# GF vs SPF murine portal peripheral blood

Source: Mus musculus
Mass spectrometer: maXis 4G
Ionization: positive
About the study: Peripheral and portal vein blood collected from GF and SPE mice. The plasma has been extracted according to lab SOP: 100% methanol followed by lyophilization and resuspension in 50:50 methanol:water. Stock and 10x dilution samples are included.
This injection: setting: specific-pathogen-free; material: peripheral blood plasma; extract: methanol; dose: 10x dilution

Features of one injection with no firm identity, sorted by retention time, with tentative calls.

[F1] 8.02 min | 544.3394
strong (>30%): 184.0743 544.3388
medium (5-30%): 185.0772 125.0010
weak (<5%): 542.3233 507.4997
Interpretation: Tentatively the lipid LPC 20:4 (C28H50NO7P, [M+H]+). Estimated probability 0.53.
Assigned peaks: m/z 544.3388 precursor | m/z 184.0743 C5H15NO4P+ | m/z 125.0010 C2H6O4P+

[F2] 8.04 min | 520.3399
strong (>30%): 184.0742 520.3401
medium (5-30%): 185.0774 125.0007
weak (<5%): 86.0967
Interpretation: Likely the lipid LPC 18:2 (C26H50NO7P, [M+H]+). Estimated probability 0.84.
Assigned peaks: m/z 520.3401 precursor | m/z 184.0742 C5H15NO4P+ | m/z 125.0007 C2H6O4P+ | m/z 86.0967 C5H12N+

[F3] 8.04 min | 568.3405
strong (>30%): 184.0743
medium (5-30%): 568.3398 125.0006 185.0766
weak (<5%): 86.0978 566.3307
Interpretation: Likely the lipid LPC 22:6 (C30H50NO7P, [M+H]+). Estimated probability 0.83.
Assigned peaks: m/z 568.3398 precursor | m/z 184.0743 C5H15NO4P+ | m/z 125.0006 C2H6O4P+ | m/z 86.0978 C5H12N+

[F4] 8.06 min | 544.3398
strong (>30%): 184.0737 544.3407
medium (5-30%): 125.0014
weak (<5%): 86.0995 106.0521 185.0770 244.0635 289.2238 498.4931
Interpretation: Likely formula C28H50NO7P ([M+H]+, ion C28H51NO7P+). Class: Glycerophospholipids. This scan alone may not settle the call. Estimated probability 0.89.
Assigned peaks: m/z 544.3407 precursor | m/z 184.0737 C5H15NO4P+ | m/z 125.0014 C2H6O4P+

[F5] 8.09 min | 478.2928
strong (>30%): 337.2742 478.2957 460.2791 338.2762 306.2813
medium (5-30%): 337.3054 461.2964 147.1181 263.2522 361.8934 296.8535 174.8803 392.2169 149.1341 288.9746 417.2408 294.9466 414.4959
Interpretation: Likely the lipid LPE 18:2 (C23H44NO7P, [M+H]+).

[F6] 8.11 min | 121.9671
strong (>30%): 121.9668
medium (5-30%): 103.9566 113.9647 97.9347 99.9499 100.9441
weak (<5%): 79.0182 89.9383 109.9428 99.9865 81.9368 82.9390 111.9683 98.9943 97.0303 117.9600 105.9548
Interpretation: Reads as inorganic or metal-containing ion. Estimated probability 0.65.

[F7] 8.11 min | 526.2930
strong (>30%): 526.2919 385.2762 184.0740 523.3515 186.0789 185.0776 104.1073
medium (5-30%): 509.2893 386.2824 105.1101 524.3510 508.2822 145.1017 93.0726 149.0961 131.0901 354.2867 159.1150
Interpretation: Mass differences fit C2H8NO4P to 385.2762.

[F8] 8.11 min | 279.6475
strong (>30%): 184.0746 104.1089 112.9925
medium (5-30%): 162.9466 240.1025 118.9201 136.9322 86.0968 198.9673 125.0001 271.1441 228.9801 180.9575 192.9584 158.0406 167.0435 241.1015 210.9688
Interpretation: No confident match or formula.

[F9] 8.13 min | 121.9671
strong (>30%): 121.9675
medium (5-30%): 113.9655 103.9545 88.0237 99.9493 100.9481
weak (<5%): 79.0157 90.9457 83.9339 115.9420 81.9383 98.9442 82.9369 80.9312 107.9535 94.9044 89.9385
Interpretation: Reads as inorganic or metal-containing ion. Estimated probability 0.80.

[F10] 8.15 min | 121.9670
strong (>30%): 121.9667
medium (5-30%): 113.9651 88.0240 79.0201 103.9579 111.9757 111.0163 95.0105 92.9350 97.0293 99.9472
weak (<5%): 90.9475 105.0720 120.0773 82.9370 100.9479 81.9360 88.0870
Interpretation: Reads as inorganic or metal-containing ion. This scan alone may not settle the call. Estimated probability 0.78.

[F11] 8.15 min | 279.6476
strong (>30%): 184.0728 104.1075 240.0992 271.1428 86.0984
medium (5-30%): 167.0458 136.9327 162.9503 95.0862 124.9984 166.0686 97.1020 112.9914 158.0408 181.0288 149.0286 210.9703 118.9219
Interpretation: No annotation.

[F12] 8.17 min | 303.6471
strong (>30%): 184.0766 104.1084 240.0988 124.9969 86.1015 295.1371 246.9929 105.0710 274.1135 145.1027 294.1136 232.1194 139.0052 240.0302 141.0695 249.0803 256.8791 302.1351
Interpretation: Unassigned.

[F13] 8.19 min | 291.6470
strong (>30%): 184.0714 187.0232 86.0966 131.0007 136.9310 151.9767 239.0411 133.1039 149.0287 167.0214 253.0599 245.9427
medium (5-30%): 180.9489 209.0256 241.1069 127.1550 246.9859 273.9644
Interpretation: No annotation.

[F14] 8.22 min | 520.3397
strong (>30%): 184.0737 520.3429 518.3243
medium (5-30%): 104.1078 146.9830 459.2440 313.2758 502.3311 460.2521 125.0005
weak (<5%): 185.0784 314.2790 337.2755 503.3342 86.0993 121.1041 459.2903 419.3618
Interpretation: Tentatively the lipid LPC 18:2 (C26H50NO7P, [M+H]+). Estimated probability 0.52.
Assigned peaks: m/z 520.3429 precursor | m/z 502.3311 C26H49NO6P+ (H2O lost) | m/z 337.2755 C21H37O3+ | m/z 313.2758 C19H37O3+ | m/z 184.0737 C5H15NO4P+ | m/z 125.0005 C2H6O4P+ | m/z 104.1078 C5H14NO+

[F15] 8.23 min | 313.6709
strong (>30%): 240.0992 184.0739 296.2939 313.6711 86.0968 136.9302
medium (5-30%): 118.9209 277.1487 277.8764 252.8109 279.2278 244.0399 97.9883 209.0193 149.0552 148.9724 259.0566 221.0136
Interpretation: Unassigned.

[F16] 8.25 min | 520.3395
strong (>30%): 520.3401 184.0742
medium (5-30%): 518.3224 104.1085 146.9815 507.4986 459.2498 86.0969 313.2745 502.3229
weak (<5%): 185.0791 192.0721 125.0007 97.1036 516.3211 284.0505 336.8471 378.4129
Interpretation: Likely formula C26H50NO7P ([M+H]+, ion C26H51NO7P+). Class: Glycerophospholipids. Estimated probability 0.77.
Assigned peaks: m/z 520.3401 precursor | m/z 313.2745 C19H37O3+ | m/z 184.0742 C5H15NO4P+ | m/z 125.0007 C2H6O4P+ | m/z 104.1085 C5H14NO+ | m/z 86.0969 C5H12N+

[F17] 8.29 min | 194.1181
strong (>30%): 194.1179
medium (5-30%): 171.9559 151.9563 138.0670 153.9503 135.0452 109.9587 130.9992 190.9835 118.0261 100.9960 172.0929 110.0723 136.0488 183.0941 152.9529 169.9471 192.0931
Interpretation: Ion formula probably C11H16NO2+. This scan alone may not settle the call.

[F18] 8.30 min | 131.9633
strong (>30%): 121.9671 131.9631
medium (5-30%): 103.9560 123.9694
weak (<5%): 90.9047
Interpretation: Reads as inorganic or metal-containing ion. Estimated probability 0.80.

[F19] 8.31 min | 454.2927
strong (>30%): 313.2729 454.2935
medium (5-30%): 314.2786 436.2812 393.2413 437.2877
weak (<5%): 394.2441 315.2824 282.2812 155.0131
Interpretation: The ion is C21H45NO7P+. This scan alone may not settle the call.

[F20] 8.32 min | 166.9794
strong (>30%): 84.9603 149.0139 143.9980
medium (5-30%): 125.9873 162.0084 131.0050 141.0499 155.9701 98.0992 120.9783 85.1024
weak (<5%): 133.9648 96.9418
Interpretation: Probably not a sample metabolite as such: iron adduct ion, FeC6H7O2+. Estimated probability 0.90.

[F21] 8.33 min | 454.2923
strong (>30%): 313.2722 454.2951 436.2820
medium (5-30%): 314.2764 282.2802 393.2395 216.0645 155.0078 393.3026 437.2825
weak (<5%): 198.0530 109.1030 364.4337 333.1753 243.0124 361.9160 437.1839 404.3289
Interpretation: The ion is C21H45NO7P+. This scan alone may not settle the call.

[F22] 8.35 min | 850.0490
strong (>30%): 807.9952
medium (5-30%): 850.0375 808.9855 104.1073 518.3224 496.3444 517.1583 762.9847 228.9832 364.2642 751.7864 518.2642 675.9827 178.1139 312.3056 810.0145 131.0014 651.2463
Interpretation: Not annotated.

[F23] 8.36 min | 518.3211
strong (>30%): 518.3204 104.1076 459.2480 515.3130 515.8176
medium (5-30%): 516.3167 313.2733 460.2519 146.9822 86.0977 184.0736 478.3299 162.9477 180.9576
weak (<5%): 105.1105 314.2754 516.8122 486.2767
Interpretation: Unknown.

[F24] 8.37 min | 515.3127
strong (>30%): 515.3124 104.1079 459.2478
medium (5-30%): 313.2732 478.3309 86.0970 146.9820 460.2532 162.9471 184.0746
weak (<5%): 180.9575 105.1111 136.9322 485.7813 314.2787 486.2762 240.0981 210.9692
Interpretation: Unknown.

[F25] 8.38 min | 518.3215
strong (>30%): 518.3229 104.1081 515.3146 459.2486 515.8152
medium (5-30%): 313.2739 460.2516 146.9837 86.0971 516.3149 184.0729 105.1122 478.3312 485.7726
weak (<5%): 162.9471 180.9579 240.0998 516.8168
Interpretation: The ion is C24H50NNaO7P+. This scan alone may not settle the call.
